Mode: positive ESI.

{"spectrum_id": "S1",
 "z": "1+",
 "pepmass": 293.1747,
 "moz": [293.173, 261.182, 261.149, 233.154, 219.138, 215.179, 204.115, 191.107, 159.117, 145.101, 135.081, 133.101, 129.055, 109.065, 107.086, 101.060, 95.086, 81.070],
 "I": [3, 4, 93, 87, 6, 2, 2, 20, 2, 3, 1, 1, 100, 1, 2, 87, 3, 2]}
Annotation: Small ions: 129.055 C6H9O3+, 101.060 C5H9O2+. Retention time: 637 s.

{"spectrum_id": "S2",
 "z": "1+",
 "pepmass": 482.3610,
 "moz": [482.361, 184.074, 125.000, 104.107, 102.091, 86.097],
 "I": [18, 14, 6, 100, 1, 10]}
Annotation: Small ions: 104.107 C5H14NO+, 86.097 C5H12N+. Commonly read as 104.107 (choline), though other structures fit. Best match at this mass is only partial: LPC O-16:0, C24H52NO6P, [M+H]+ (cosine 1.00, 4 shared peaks). Retention time: 622 s.

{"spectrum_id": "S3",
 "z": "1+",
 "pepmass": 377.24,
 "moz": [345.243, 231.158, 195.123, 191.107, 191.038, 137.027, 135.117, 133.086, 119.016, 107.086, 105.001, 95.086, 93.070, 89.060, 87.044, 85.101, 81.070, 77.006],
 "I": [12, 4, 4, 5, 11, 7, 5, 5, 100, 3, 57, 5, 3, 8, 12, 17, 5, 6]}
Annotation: Small ions: 135.117 C10H15+, 89.060 C4H9O2+, 87.044 C4H7O2+, 85.101 C6H13+. Retention time: 648 s.

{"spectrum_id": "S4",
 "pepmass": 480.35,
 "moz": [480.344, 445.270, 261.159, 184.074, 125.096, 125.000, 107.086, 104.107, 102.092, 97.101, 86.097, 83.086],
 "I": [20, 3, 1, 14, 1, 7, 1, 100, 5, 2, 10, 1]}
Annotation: Small ions: 104.107 C5H14NO+, 86.097 C5H12N+. Commonly read as 104.107 (choline), though other structures fit. Retention time: 603 s.

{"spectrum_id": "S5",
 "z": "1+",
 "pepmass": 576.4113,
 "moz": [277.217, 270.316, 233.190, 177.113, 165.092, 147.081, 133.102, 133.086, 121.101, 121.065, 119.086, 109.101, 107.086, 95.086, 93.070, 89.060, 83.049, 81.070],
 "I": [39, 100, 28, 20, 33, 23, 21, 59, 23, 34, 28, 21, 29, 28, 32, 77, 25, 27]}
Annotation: Small ions: 165.092 C10H13O2+, 133.102 C10H13+, 133.086 C6H13O3+, 121.101 C9H13+, 121.065 C8H9O+, 119.086 C9H11+, 109.101 C8H13+, 107.086 C8H11+, 95.086 C7H11+, 93.070 C7H9+, 89.060 C4H9O2+, 83.049 C5H7O+, 81.070 C6H9+. Commonly read as 133.086 (polyethylene glycol unit), 89.060 (polyethylene glycol unit), though other structures fit. Retention time: 624 s.

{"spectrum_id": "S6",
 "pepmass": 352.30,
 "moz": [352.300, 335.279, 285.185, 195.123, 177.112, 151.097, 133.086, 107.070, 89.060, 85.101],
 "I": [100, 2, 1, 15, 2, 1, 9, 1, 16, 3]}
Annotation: Small ions: 151.097 C6H15O4+, 133.086 C6H13O3+, 107.070 C4H11O3+, 89.060 C4H9O2+, 85.101 C6H13+. Commonly read as 133.086 (polyethylene glycol unit), 89.060 (polyethylene glycol unit), though other structures fit. Retention time: 619 s.

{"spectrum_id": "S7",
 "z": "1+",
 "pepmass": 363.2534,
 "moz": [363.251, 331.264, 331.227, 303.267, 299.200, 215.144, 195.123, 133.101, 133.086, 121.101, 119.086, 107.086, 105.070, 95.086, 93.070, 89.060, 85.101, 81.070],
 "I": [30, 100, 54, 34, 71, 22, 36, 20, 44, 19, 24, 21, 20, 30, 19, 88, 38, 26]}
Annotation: Small ions: 133.101 C10H13+, 133.086 C6H13O3+, 121.101 C9H13+, 119.086 C9H11+, 107.086 C8H11+, 105.070 C8H9+, 95.086 C7H11+, 93.070 C7H9+, 89.060 C4H9O2+, 85.101 C6H13+, 81.070 C6H9+. Commonly read as 133.086 (polyethylene glycol unit), 89.060 (polyethylene glycol unit), though other structures fit. Retention time: 640 s.

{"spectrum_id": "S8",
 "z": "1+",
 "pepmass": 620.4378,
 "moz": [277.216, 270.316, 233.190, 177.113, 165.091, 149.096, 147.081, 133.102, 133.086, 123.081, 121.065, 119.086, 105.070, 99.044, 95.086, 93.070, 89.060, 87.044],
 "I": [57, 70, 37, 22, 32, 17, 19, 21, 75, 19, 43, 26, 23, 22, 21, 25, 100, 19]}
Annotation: Small ions: 165.091 C10H13O2+, 149.096 C10H13O+, 133.102 C10H13+, 133.086 C6H13O3+, 123.081 C8H11O+, 121.065 C8H9O+, 119.086 C9H11+, 105.070 C8H9+, 99.044 C5H7O2+, 95.086 C7H11+, 93.070 C7H9+, 89.060 C4H9O2+, 87.044 C4H7O2+. Commonly read as 133.086 (polyethylene glycol unit), 89.060 (polyethylene glycol unit), though other structures fit. Retention time: 623 s.

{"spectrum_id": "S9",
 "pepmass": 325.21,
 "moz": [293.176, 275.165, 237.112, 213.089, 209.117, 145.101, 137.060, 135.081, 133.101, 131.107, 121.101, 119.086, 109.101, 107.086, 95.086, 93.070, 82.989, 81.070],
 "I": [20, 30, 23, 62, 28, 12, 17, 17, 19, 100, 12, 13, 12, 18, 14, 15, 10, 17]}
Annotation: Small ions: 131.107 C7H15O2+, 121.101 C9H13+, 119.086 C9H11+, 109.101 C8H13+, 107.086 C8H11+, 95.086 C7H11+, 93.070 C7H9+, 81.070 C6H9+. Retention time: 608 s.

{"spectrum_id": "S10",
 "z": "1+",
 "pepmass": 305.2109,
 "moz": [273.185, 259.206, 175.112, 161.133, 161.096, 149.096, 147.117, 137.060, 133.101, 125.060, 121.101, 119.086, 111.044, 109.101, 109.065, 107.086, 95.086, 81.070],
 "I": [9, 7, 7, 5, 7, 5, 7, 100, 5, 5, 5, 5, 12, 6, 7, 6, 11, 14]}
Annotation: Small ions: 161.133 C12H17+, 147.117 C11H15+, 137.060 C8H9O2+, 133.101 C10H13+, 111.044 C6H7O2+, 109.101 C8H13+, 109.065 C7H9O+, 107.086 C8H11+, 95.086 C7H11+, 81.070 C6H9+. Retention time: 628 s.

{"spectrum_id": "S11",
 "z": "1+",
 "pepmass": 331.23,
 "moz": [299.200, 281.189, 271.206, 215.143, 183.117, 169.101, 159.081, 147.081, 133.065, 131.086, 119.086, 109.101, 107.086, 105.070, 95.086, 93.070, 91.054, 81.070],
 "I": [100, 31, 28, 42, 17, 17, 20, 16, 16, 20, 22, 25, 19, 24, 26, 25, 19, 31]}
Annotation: Small ions: 131.086 C10H11+, 119.086 C9H11+, 109.101 C8H13+, 107.086 C8H11+, 105.070 C8H9+, 95.086 C7H11+, 93.070 C7H9+, 91.054 C7H7+, 81.070 C6H9+. Commonly read as 91.054 (benzyl or tropylium), though other structures fit. Retention time: 649 s.

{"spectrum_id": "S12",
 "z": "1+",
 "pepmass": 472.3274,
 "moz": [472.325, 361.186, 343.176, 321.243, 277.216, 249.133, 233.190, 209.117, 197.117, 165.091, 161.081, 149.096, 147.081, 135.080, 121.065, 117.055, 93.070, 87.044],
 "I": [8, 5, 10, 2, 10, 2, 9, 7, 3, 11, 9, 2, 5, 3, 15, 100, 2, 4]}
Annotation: Small ions: 165.091 C10H13O2+, 161.081 C7H13O4+, 121.065 C8H9O+, 117.055 C5H9O3+. Retention time: 644 s.

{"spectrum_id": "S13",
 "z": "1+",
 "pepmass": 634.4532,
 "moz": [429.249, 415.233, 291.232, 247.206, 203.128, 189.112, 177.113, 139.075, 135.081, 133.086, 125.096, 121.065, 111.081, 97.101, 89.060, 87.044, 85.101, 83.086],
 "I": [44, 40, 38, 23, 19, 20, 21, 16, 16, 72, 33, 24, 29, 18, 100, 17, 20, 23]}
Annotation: Small ions: 139.075 C8H11O2+, 135.081 C9H11O+, 133.086 C6H13O3+, 125.096 C8H13O+, 121.065 C8H9O+, 111.081 C7H11O+, 97.101 C7H13+, 89.060 C4H9O2+, 87.044 C4H7O2+, 85.101 C6H13+, 83.086 C6H11+. Commonly read as 133.086 (polyethylene glycol unit), 89.060 (polyethylene glycol unit), though other structures fit. Retention time: 640 s.

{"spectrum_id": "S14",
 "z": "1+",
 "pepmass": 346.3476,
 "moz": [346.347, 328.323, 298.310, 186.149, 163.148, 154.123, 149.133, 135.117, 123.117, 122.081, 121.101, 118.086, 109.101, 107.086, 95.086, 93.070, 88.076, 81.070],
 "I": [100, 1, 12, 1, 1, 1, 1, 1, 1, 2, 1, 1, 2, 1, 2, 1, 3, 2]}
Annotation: Small ions: 163.148 C12H19+, 149.133 C11H17+, 135.117 C10H15+, 123.117 C9H15+, 122.081 C4H12NO3+, 121.101 C9H13+, 118.086 C5H12NO2+, 109.101 C8H13+, 107.086 C8H11+, 95.086 C7H11+, 93.070 C7H9+, 88.076 C4H10NO+, 81.070 C6H9+. Retention time: 607 s.

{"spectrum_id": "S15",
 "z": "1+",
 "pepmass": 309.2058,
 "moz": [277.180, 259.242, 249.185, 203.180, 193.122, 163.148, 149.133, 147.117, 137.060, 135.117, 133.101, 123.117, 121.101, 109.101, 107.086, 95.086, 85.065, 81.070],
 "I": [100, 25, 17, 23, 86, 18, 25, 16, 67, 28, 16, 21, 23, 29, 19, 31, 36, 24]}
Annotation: Small ions: 163.148 C12H19+, 149.133 C11H17+, 147.117 C11H15+, 137.060 C8H9O2+, 135.117 C10H15+, 133.101 C10H13+, 123.117 C9H15+, 121.101 C9H13+, 109.101 C8H13+, 107.086 C8H11+, 95.086 C7H11+, 85.065 C5H9O+, 81.070 C6H9+. Retention time: 641 s.

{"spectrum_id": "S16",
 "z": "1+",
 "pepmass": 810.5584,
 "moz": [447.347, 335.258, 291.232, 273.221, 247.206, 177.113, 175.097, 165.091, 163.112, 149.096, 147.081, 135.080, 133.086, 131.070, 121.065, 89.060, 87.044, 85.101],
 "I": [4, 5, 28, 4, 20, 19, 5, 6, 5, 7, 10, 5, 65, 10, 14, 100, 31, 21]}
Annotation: Small ions: 165.091 C10H13O2+, 149.096 C10H13O+, 133.086 C6H13O3+, 131.070 C6H11O3+, 121.065 C8H9O+, 89.060 C4H9O2+, 87.044 C4H7O2+, 85.101 C6H13+. Commonly read as 133.086 (polyethylene glycol unit), 89.060 (polyethylene glycol unit), though other structures fit. Retention time: 635 s.

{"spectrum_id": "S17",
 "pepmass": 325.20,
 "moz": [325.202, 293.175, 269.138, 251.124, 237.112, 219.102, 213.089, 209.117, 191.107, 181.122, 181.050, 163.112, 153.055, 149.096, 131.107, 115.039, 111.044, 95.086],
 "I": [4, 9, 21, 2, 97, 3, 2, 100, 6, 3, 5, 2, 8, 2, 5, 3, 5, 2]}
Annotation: Small ions: 153.055 C8H9O3+. Retention time: 605 s.

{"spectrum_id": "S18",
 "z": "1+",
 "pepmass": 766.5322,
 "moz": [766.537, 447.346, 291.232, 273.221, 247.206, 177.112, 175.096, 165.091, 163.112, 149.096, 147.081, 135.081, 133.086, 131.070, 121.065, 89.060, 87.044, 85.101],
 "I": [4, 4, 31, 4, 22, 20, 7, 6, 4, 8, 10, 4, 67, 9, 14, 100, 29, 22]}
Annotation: Small ions: 165.091 C10H13O2+, 149.096 C10H13O+, 133.086 C6H13O3+, 131.070 C6H11O3+, 121.065 C8H9O+, 89.060 C4H9O2+, 87.044 C4H7O2+, 85.101 C6H13+. Commonly read as 133.086 (polyethylene glycol unit), 89.060 (polyethylene glycol unit), though other structures fit. Retention time: 636 s.

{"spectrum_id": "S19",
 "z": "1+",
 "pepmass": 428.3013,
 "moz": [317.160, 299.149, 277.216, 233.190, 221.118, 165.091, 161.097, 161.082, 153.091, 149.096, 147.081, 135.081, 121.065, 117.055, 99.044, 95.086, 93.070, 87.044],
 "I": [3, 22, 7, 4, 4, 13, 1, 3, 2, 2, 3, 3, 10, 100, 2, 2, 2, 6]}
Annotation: Small ions: 165.091 C10H13O2+, 121.065 C8H9O+, 117.055 C5H9O3+, 87.044 C4H7O2+. Retention time: 646 s.

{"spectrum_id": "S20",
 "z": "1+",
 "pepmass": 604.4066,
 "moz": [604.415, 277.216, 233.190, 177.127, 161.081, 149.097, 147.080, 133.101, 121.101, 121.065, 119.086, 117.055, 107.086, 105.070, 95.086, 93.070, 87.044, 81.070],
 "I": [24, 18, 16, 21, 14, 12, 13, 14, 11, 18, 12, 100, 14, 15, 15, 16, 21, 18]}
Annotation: Small ions: 161.081 C7H13O4+, 149.097 C10H13O+, 133.101 C10H13+, 121.101 C9H13+, 121.065 C8H9O+, 119.086 C9H11+, 117.055 C5H9O3+, 107.086 C8H11+, 105.070 C8H9+, 95.086 C7H11+, 93.070 C7H9+, 87.044 C4H7O2+, 81.070 C6H9+. Retention time: 641 s.

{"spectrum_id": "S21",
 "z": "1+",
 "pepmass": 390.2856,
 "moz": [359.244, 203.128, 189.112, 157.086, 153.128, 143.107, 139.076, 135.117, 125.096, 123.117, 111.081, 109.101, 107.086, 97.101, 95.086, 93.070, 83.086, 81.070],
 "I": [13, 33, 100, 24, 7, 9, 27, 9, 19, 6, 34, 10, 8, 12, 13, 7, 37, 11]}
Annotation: Small ions: 157.086 C8H13O3+, 153.128 C10H17O+, 143.107 C8H15O2+, 139.076 C8H11O2+, 135.117 C10H15+, 125.096 C8H13O+, 123.117 C9H15+, 111.081 C7H11O+, 109.101 C8H13+, 107.086 C8H11+, 97.101 C7H13+, 95.086 C7H11+, 93.070 C7H9+, 83.086 C6H11+, 81.070 C6H9+. Retention time: 643 s.

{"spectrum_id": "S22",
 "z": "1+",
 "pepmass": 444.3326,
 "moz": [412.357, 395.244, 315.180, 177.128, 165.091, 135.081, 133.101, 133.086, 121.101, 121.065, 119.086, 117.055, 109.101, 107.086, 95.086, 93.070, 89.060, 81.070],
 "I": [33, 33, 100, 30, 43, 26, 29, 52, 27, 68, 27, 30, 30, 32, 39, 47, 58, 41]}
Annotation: Small ions: 165.091 C10H13O2+, 135.081 C9H11O+, 133.101 C10H13+, 133.086 C6H13O3+, 121.101 C9H13+, 121.065 C8H9O+, 119.086 C9H11+, 117.055 C5H9O3+, 109.101 C8H13+, 107.086 C8H11+, 95.086 C7H11+, 93.070 C7H9+, 89.060 C4H9O2+, 81.070 C6H9+. Commonly read as 133.086 (polyethylene glycol unit), 89.060 (polyethylene glycol unit), though other structures fit. Retention time: 626 s.

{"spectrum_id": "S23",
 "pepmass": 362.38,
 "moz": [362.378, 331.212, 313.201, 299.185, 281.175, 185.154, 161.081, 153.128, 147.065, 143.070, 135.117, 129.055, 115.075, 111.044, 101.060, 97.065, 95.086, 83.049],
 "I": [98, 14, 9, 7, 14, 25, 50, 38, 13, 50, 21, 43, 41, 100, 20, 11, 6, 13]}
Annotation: Small ions: 161.081 C7H13O4+, 153.128 C10H17O+, 147.065 C6H11O4+, 143.070 C7H11O3+, 135.117 C10H15+, 129.055 C6H9O3+, 115.075 C6H11O2+, 111.044 C6H7O2+, 101.060 C5H9O2+, 97.065 C6H9O+, 95.086 C7H11+, 83.049 C5H7O+. Retention time: 625 s.

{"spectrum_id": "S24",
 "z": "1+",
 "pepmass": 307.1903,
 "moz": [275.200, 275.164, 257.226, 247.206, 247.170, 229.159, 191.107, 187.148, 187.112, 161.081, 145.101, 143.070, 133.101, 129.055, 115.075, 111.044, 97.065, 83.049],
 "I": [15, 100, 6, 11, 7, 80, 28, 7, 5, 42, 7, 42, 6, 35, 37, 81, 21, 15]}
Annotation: Small ions: 161.081 C7H13O4+, 145.101 C11H13+, 143.070 C7H11O3+, 133.101 C10H13+, 129.055 C6H9O3+, 115.075 C6H11O2+, 111.044 C6H7O2+, 97.065 C6H9O+, 83.049 C5H7O+. Retention time: 645 s.

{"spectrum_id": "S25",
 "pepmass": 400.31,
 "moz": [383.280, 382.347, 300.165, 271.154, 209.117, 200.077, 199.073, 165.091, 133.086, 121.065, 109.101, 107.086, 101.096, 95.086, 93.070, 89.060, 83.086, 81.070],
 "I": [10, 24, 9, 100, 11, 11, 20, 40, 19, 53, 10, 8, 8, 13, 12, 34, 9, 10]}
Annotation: Small ions: 165.091 C10H13O2+, 133.086 C6H13O3+, 121.065 C8H9O+, 109.101 C8H13+, 107.086 C8H11+, 101.096 C6H13O+, 95.086 C7H11+, 93.070 C7H9+, 89.060 C4H9O2+, 83.086 C6H11+, 81.070 C6H9+. Commonly read as 133.086 (polyethylene glycol unit), 89.060 (polyethylene glycol unit), though other structures fit. Retention time: 626 s.

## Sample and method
Source given for the study: environmental samples
MS platform: Q Exactive
Study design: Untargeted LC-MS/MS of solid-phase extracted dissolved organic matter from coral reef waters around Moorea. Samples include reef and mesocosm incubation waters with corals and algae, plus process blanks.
Extract: solid-phase extraction (PPL)
Material: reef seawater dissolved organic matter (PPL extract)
Setting: coral reef, Moorea
Dataset: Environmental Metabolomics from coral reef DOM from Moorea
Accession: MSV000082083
